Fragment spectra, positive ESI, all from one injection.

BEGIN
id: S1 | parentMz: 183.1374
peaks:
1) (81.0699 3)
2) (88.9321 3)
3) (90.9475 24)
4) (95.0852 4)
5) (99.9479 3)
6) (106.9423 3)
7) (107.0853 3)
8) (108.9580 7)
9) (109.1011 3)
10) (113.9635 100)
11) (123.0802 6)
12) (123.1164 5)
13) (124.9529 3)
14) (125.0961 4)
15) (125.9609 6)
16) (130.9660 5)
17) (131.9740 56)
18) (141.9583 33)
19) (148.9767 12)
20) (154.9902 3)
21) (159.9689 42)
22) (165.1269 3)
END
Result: C11H19O2+; most likely C11H18O2 as [M+H]+. No structure assigned. Some main peaks are unassigned, so the spectrum may be mixed. Eluted at 217 s.

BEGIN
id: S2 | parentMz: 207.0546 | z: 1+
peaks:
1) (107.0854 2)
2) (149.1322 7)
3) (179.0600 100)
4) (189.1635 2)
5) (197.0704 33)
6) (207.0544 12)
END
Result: Likely phenazine-1-carboxylic acid, O=C(O)c1cccc2nc3ccccc3nc12 (C13H8N2O2, [M+H-H2O]+). Eluted at 205 s.
Possible structures for C13H8N2O2 [M+H-H2O]+ (probability): phenazine-1-carboxylic acid, O=C(O)c1cccc2nc3ccccc3nc12: 88% | other: 12%
Peak formulas, by exact mass: 179.0600 C12H7N2+ (CO lost) | 207.0544 C13H7N2O+ (precursor)

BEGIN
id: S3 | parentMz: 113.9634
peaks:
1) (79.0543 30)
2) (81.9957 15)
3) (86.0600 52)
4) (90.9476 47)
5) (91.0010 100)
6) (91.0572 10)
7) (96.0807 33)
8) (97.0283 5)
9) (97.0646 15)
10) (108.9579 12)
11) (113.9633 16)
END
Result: No confident formula. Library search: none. Eluted at 239 s.

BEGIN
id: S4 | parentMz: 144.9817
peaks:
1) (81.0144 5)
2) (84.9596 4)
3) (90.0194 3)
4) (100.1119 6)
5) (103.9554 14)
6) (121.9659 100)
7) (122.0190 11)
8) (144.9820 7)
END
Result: Reads as inorganic or metal-containing ion. Eluted at 215 s.

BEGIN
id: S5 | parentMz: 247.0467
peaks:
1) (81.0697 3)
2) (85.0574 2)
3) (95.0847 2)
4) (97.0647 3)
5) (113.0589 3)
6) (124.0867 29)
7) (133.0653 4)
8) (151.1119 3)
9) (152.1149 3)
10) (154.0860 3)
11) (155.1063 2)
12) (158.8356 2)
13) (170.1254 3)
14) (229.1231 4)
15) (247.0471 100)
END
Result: Ion formula probably C13H8N2NaO2+. Another ion of the same compound would help confirm this. Eluted at 207 s.

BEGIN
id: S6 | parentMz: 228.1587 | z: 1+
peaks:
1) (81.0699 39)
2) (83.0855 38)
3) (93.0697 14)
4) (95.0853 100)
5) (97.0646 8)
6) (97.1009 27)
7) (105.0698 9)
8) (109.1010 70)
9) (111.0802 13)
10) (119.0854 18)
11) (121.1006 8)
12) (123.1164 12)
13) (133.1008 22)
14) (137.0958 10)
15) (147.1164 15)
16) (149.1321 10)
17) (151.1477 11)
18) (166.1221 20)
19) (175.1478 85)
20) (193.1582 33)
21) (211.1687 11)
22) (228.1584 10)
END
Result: C12H22NO3+; most likely C12H21NO3 as [M+H]+. No structure assigned. Eluted at 222 s.
Peak formulas, by exact mass: 81.0699 C6H9+ | 83.0855 C6H11+ | 93.0697 C7H9+ | 95.0853 C7H11+ | 97.0646 C6H9O+ | 97.1009 C7H13+ | 105.0698 C8H9+ | 109.1010 C8H13+ | 111.0802 C7H11O+ | 119.0854 C9H11+ | 121.1006 C9H13+ | 123.1164 C9H15+ | 133.1008 C10H13+ (C2H9NO3 lost) | 137.0958 C9H13O+ (C3H9NO2 lost) | 147.1164 C11H15+ (CH7NO3 lost) | 149.1321 C11H17+ (CH5NO3 lost) | 151.1477 C11H19+ (CH3NO3 lost) | 166.1221 C10H16NO+ (C2H6O2 lost) | 228.1584 C12H22NO3+ (precursor)

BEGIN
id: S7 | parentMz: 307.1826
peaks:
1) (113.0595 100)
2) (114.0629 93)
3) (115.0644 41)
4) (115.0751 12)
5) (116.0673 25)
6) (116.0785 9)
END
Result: No confident formula. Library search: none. Eluted at 238 s.

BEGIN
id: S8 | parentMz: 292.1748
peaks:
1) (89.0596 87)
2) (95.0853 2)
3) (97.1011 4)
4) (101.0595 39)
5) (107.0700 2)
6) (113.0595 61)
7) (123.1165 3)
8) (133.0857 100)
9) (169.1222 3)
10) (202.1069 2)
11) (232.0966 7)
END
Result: Ion formula probably C13H26NO6+. Eluted at 215 s.
Peak formulas, by exact mass: 89.0596 C4H9O2+ | 97.1011 C7H13+ | 101.0595 C5H9O2+ | 113.0595 C6H9O2+ | 133.0857 C6H13O3+

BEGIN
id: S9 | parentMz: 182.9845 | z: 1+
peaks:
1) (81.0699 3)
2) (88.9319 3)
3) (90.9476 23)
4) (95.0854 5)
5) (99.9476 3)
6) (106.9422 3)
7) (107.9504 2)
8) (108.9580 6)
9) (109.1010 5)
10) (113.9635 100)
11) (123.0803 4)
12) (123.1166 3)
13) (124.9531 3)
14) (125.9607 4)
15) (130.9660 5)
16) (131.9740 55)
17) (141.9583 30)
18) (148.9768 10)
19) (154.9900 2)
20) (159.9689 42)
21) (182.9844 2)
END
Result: Reads as inorganic or metal-containing ion. Eluted at 227 s.

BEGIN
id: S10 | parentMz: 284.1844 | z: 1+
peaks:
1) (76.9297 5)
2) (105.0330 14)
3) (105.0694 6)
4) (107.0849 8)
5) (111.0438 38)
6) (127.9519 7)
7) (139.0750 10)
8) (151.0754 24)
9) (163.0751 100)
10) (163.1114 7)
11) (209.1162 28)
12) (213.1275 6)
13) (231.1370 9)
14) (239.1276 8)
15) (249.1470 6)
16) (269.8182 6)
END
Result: The ion is C15H26NO4+. A better scan would help confirm this. Eluted at 210 s.
Peak formulas, by exact mass: 105.0330 C7H5O+ | 105.0694 C8H9+ | 107.0849 C8H11+ | 111.0438 C6H7O2+ | 139.0750 C8H11O2+ | 151.0754 C9H11O2+ | 163.1114 C11H15O+ | 209.1162 C12H17O3+ (C3H9NO lost) | 213.1275 C15H17O+ (H9NO3 lost) | 231.1370 C15H19O2+ (2 H2O + NH3 lost) | 239.1276 C13H19O4+ (C2H7N lost) | 249.1470 C15H21O3+ (H2O + NH3 lost)

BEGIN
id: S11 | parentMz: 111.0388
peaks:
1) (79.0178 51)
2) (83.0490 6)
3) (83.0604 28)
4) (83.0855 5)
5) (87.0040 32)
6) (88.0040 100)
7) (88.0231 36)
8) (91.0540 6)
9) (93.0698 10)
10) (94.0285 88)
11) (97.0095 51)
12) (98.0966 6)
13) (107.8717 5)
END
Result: No confident formula. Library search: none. Eluted at 222 s.

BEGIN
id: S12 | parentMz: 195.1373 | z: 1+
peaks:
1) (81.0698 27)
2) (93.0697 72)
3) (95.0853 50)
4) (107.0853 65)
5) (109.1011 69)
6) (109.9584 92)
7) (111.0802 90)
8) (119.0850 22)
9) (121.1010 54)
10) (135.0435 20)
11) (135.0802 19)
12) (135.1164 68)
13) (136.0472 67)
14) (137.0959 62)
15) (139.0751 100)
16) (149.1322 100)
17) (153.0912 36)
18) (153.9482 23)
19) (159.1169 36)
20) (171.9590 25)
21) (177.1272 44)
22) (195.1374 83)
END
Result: C12H19O2+; most likely C12H18O2 as [M+H]+. No structure assigned. Eluted at 204 s.
Peak formulas, by exact mass: 81.0698 C6H9+ | 93.0697 C7H9+ | 95.0853 C7H11+ | 107.0853 C8H11+ (C4H8O2 lost) | 109.1011 C8H13+ (C4H6O2 lost) | 111.0802 C7H11O+ (C5H8O lost) | 119.0850 C9H11+ (C3H8O2 lost) | 121.1010 C9H13+ (C3H6O2 lost) | 135.0802 C9H11O+ (C3H8O lost) | 135.1164 C10H15+ (C2H4O2 lost) | 137.0959 C9H13O+ (C3H6O lost) | 139.0751 C8H11O2+ (C4H8 lost) | 149.1322 C11H17+ (CH2O2 lost) | 153.0912 C9H13O2+ (C3H6 lost) | 159.1169 C12H15+ (2 H2O lost) | 177.1272 C12H17O+ (H2O lost) | 195.1374 C12H19O2+ (precursor)

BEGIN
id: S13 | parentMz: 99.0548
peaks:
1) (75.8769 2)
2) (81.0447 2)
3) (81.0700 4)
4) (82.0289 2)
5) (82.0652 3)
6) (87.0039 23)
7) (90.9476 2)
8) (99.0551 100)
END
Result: Ion formula probably C4H7N2O+. Eluted at 237 s.

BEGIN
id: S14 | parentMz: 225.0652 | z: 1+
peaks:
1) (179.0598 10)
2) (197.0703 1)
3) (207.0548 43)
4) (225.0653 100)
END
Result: Likely phenazine-1-carboxylic acid, O=C(O)c1cccc2nc3ccccc3nc12 (C13H8N2O2, [M+H]+). Likely class: Diazanaphthalenes. Eluted at 207 s.
Possible structures for C13H8N2O2 [M+H]+ (probability): phenazine-1-carboxylic acid, O=C(O)c1cccc2nc3ccccc3nc12: 90% | other: 10%
Peak formulas, by exact mass: 179.0598 C12H7N2+ (CH2O2 lost) | 207.0548 C13H7N2O+ (H2O lost) | 225.0653 C13H9N2O2+ (precursor)

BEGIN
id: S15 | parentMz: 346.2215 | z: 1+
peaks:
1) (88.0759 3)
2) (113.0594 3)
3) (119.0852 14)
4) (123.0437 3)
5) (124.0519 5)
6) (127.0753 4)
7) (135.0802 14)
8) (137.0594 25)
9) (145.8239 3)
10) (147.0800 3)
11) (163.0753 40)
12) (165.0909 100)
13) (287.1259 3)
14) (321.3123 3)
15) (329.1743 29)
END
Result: Ion formula probably C17H32NO6+. A better scan would help confirm this. Eluted at 248 s.
Peak formulas, by exact mass: 119.0852 C9H11+ | 135.0802 C9H11O+ | 137.0594 C8H9O2+ | 163.0753 C10H11O2+ | 165.0909 C10H13O2+

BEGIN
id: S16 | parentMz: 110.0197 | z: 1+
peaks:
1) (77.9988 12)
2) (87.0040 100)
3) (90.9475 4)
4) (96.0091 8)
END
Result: Reads as magnesium adduct ion (MgC2H4N3O+). A better scan would help confirm this. Eluted at 228 s.

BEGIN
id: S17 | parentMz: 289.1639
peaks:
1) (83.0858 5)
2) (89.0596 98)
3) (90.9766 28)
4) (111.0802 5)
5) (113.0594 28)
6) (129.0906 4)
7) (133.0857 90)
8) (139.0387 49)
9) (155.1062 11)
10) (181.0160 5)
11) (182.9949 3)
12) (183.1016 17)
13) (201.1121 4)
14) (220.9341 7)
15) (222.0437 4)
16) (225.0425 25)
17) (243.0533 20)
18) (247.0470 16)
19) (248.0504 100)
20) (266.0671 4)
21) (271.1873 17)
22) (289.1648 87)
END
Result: C14H25O6+; most likely C14H24O6 as [M+H]+. No structure assigned. Likely class: Carboxylic acids and derivatives. A better scan would help confirm this. Eluted at 200 s.
Peak formulas, by exact mass: 83.0858 C6H11+ | 89.0596 C4H9O2+ | 111.0802 C7H11O+ | 113.0594 C6H9O2+ | 129.0906 C7H13O2+ | 133.0857 C6H13O3+ | 139.0387 C7H7O3+ | 155.1062 C9H15O2+ | 183.1016 C10H15O3+ | 201.1121 C10H17O4+ (C4H8O2 lost) | 289.1648 C14H25O6+ (precursor)

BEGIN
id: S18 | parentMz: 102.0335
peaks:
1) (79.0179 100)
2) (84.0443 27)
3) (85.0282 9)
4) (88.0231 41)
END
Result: No confident formula. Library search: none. Eluted at 203 s.

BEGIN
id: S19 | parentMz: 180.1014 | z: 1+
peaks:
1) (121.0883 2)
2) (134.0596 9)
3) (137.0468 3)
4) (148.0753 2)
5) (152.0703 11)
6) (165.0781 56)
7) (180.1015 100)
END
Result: [M+H]+ of C10H13NO2; best candidate, uncertain: ethyl 4-(methylamino)benzoate, CCOC(=O)c1ccc(NC)cc1. Likely class: Benzene and substituted derivatives. Eluted at 228 s.
Possible structures for C10H13NO2 [M+H]+ (probability): ethyl 4-(methylamino)benzoate, CCOC(=O)c1ccc(NC)cc1: 62% | methyl 4-(dimethylamino)benzoate, COC(=O)c1ccc(N(C)C)cc1: 4% | other: 34%
Peak formulas, by exact mass: 134.0596 C8H8NO+ (C2H6O lost) | 148.0753 C9H10NO+ (CH4O lost) | 152.0703 C8H10NO2+ (C2H4 lost) | 165.0781 C9H11NO2+• | 180.1015 C10H14NO2+ (precursor)

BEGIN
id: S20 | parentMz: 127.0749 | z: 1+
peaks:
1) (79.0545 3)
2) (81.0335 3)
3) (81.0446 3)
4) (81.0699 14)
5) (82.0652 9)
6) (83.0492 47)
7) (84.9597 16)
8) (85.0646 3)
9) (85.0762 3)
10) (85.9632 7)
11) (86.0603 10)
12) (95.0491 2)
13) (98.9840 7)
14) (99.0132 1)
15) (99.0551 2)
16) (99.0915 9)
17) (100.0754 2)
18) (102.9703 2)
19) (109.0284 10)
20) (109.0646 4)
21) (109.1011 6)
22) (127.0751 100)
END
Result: The ion is C7H11O2+. Eluted at 249 s.

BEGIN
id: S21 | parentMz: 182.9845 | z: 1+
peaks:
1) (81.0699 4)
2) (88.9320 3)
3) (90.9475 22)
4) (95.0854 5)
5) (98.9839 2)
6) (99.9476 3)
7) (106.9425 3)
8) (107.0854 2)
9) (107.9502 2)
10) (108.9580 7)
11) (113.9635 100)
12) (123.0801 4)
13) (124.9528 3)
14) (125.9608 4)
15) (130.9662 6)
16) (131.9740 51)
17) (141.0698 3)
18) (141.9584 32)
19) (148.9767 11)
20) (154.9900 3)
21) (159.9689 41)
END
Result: Reads as inorganic or metal-containing ion. Eluted at 202 s.

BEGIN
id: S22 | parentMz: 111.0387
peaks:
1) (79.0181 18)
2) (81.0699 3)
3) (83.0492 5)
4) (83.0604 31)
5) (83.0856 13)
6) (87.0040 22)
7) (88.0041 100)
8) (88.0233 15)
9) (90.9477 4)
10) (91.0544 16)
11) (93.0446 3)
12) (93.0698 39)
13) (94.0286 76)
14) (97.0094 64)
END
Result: No confident formula. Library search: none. Eluted at 245 s.

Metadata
Organism: Homo sapiens
Acquired on: Q Exactive
Clinical group: no disease reported
Extract: methanol-water (1:1)
Material: tooth powder
Method: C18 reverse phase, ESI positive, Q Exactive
Data set: phase2 1000 teeth
